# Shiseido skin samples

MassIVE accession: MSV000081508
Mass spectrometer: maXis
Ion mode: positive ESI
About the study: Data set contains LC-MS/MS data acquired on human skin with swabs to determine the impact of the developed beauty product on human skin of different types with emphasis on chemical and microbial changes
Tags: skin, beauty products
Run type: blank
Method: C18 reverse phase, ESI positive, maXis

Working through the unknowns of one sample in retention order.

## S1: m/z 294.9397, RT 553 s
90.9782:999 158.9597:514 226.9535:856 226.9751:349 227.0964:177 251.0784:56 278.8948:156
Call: Probably not a sample metabolite as such: salt cluster ion, C4O4F6Na3+. (p = 0.97)

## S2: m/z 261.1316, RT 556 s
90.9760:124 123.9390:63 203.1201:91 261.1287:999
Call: Ion formula probably C10H22NaO6+. Another ion of the same compound would help confirm this.

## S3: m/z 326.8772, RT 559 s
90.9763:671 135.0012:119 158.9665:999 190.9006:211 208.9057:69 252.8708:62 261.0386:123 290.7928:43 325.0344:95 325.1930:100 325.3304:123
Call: Probably not a sample metabolite as such: salt cluster ion, C2H6O6Cl2Na4K+. (p = 0.97)

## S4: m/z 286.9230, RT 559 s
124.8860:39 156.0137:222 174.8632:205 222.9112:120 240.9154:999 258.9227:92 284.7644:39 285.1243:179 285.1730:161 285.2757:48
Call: Reads as inorganic or metal-containing ion. (p = 0.80)

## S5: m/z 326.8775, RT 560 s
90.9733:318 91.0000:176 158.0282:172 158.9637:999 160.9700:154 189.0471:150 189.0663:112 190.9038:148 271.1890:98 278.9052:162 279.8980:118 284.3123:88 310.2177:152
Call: Reads as inorganic or metal-containing ion. A better scan would help confirm this. (p = 0.77)

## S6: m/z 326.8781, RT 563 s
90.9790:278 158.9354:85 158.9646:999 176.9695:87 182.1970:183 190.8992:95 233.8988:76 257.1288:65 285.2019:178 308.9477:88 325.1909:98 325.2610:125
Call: Reads as inorganic or metal-containing ion. A better scan would help confirm this. (p = 0.72)

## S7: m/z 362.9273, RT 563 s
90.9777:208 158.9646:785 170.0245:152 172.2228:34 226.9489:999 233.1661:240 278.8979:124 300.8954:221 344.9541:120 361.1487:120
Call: Reads as inorganic or metal-containing ion. (p = 0.80)

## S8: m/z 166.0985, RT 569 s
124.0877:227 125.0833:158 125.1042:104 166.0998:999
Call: Likely formula C8H11N3O ([M+H]+, ion C8H12N3O+). A better scan would help confirm this. (p = 0.84).
Peak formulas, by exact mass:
- 124.0877 = C6H10N3+ (C2H2O lost)
Structure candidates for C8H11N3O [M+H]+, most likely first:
- 0.28 N-(4,6-dimethylpyrimidin-2-yl)acetamide, CC(=O)Nc1nc(C)cc(C)n1
- 0.04 N-(2,4-diaminophenyl)acetamide, CC(=O)Nc1ccc(N)cc1N
- 0.68 something else
